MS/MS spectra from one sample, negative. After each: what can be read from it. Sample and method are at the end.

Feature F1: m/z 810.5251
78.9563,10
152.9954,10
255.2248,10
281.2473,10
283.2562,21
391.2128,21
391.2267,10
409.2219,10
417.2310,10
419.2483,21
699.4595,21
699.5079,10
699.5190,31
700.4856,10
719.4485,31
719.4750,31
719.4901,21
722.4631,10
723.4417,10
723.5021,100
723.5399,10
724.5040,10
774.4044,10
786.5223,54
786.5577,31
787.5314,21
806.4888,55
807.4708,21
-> Tentative composition C44H77NO10P-. Retention 195 s.

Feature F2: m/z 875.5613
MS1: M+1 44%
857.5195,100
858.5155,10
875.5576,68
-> Tentative composition C46H84O13P-. This scan alone may not settle the call. Much of the strong signal is not assigned to this ion. Retention 196 s.

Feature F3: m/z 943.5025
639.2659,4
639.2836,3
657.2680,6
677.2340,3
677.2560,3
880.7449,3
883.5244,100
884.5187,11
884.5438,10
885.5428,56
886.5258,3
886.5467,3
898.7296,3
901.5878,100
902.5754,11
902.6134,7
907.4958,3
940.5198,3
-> Tentative composition C49H81ClO13P-. Another ion of the same compound would help confirm this. Retention 195 s.

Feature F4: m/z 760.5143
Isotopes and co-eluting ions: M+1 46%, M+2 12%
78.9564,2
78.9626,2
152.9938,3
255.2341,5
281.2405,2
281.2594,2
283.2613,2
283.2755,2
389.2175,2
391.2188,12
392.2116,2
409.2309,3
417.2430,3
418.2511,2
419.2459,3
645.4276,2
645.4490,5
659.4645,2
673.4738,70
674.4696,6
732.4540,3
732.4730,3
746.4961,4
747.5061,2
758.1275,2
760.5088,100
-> The ion is C40H75NO10P-. Retention 198 s.

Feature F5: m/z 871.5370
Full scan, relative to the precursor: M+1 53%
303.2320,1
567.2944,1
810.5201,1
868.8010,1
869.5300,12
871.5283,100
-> Tentative composition C46H80O13P-. This scan alone may not settle the call. Retention 195 s.

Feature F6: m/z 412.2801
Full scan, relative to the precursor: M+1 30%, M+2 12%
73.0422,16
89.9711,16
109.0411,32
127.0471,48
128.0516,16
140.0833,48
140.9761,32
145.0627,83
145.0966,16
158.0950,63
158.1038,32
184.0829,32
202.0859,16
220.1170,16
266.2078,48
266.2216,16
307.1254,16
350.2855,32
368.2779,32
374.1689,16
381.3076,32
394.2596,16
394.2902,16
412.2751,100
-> Precursor loses C6H10O4 to 266.2216. Small ions: 145.0966 C6H13N2O2-, 73.0422 C2H5N2O-. Retention 196 s.

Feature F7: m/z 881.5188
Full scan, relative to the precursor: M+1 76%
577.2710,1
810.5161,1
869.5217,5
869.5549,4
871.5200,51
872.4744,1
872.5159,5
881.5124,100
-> Tentative composition C47H78O13P-. This scan alone may not settle the call. Retention 195 s.

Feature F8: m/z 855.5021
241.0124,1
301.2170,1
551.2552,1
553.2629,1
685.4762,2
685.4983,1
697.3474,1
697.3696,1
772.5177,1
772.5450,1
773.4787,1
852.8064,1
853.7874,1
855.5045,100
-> Tentative composition C45H76O13P-. Retention 195 s.

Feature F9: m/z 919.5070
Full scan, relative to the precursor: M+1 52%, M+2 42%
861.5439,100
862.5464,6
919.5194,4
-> Tentative composition C47H81ClO13P-. Another ion of the same compound would help confirm this. Much of the strong signal is not assigned to this ion. Retention 197 s.

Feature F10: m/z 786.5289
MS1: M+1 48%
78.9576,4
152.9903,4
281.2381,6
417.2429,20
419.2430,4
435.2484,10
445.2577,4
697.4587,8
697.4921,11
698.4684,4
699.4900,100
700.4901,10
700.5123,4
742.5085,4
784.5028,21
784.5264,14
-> The ion is C42H77NO10P-. Retention 196 s.

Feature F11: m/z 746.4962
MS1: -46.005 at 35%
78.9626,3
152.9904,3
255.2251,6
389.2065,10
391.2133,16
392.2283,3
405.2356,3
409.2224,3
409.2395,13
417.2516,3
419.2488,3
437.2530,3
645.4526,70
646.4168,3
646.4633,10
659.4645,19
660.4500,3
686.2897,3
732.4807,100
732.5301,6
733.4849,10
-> Tentative composition C39H73NO10P-. Retention 198 s.
Peaks: 659.4645: C36H68O8P- (loss of C3H5NO2); 732.4807: C38H71NO10P- (loss of CH2)

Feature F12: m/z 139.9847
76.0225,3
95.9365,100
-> Tentative composition C2H6NO2S2-. This scan alone may not settle the call. Much of the strong signal is not assigned to this ion. Retention 197 s.

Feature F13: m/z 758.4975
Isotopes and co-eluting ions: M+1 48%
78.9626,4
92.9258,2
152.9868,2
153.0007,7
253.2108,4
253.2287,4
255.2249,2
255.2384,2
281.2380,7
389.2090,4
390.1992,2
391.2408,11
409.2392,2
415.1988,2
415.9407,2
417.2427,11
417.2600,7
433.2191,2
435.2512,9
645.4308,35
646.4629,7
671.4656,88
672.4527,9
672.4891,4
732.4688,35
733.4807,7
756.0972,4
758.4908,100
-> Ion C40H73NO10P-, likely [M-H]- of C40H74NO10P; structure open. Likely class: Glycerophospholipids. Retention 197 s.
Peaks: 417.2427: C21H38O6P-; 417.2600: C18H42O8P-; 435.2512: C21H40O7P-; 671.4656: C37H68O8P- (loss of C3H5NO2); 672.4891: C40H66NO7- (loss of H7O3P); 758.4908: C40H73NO10P- (precursor)

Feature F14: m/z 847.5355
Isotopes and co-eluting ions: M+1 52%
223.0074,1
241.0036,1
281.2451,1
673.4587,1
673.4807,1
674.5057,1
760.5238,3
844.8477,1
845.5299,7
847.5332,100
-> Tentative composition C44H80O13P-. This scan alone may not settle the call. Retention 197 s.

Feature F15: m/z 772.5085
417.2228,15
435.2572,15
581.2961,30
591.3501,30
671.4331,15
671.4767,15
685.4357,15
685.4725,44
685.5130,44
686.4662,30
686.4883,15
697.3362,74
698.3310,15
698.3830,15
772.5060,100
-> Tentative composition C41H75NO10P-. This scan alone may not settle the call. Retention 195 s.

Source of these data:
Source: Homo sapiens
Acquired on: ABI Sciex 6600 TripleTOF
Genotype: wild type
Strain: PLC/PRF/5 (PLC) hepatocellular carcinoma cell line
Material: Cultured cells
Run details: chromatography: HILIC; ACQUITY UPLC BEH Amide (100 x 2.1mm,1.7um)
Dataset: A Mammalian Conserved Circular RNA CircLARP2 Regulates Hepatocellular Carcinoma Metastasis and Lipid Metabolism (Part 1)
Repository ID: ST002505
